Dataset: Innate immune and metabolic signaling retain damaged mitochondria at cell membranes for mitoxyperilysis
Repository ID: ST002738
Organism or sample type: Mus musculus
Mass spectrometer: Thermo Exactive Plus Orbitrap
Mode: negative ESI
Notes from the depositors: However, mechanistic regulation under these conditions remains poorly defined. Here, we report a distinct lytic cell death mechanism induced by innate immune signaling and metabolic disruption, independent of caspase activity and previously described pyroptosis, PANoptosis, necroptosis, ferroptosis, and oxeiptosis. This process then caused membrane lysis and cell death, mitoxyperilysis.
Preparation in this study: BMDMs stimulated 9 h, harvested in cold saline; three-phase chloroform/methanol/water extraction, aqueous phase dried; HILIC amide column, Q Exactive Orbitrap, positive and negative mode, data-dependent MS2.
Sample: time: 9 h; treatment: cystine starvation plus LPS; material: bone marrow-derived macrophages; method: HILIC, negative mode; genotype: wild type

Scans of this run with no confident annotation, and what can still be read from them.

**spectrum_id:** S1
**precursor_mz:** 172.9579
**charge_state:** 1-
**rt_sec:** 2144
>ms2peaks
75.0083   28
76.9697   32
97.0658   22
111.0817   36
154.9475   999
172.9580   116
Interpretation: Likely inorganic or metal-containing ion.

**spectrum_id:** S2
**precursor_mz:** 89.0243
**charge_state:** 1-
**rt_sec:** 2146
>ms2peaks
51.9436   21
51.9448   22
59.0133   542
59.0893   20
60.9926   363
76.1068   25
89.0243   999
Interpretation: Ion C3H5O3-, likely [M-H]- of C3H6O3; structure open.
Peaks: m/z 59.0133 C2H3O2- (loss of CH2O); m/z 60.9926 CHO3- (loss of C2H4); m/z 89.0243 precursor
Possible structures for C3H6O3 [M-H]- (probability): oxetane-2,2-diol, OC1(O)CCO1, p=0.07; Methoxyacetic acid, COCC(=O)O, p=0.04; 2-methyloxirane-2,3-diol, CC1(O)OC1O, p=0.03; something else, p=0.86

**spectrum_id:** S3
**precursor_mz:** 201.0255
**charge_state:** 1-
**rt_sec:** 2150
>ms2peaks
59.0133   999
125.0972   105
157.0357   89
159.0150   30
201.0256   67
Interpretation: No confident match or formula.
